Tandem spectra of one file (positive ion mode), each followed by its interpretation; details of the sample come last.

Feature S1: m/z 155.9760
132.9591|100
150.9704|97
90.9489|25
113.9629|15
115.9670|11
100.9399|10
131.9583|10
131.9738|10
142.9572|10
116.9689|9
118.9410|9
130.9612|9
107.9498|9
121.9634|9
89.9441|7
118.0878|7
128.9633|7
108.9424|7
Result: Reads as inorganic or metal-containing ion. A better scan would help confirm this. Estimated probability 0.78. It comes off at 15.0 min.

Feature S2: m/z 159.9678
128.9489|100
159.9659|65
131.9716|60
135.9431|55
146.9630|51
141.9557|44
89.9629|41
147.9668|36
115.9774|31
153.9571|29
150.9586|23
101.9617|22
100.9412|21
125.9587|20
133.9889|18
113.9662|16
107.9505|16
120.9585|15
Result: Reads as inorganic or metal-containing ion. Estimated probability 0.80. It comes off at 14.9 min.

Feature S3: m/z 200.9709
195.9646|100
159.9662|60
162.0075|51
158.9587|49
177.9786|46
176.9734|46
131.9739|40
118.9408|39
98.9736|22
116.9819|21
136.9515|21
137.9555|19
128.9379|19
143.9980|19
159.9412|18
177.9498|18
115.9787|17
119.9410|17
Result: Tentative composition C9H3ClNaO2+. A better scan would help confirm this. Some main peaks are unassigned, so the spectrum may be mixed. It comes off at 14.8 min.

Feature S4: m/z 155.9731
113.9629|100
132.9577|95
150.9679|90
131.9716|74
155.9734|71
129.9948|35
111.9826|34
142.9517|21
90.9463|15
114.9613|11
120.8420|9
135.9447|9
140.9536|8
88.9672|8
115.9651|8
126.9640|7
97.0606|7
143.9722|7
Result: Reads as inorganic or metal-containing ion. Estimated probability 0.80. It comes off at 14.9 min.

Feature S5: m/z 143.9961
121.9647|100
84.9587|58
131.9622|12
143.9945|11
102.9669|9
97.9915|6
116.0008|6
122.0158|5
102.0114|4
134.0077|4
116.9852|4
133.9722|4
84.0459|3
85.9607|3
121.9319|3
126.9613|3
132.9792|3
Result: Reads as inorganic or metal-containing ion. Estimated probability 0.80. It comes off at 14.8 min.

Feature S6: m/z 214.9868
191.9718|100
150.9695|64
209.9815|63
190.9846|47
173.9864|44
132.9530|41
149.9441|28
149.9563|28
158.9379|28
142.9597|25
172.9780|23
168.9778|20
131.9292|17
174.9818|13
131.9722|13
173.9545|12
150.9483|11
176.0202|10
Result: Reads as inorganic or metal-containing ion. A better scan would help confirm this. Estimated probability 0.73. It comes off at 14.8 min.

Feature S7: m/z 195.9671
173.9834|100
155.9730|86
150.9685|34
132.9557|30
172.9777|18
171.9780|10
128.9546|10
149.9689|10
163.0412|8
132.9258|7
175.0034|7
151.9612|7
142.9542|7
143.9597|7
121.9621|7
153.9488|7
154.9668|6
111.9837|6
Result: Reads as inorganic or metal-containing ion. Estimated probability 0.80. It comes off at 14.9 min.

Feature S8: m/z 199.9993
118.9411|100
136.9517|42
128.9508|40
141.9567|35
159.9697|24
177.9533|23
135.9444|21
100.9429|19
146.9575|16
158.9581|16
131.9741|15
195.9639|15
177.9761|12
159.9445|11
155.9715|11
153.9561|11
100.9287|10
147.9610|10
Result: Mass differences fit C2H6O to 153.9561. No formula scored well. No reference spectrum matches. It comes off at 15.0 min.

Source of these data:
Organism: Citrus sinensis
Mass spectrometer: maXis 4G
Preparation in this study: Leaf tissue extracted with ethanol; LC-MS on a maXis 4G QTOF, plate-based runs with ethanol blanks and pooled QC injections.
Extract: ethanol
Material: leaf
Strain: Valencia orange
Title: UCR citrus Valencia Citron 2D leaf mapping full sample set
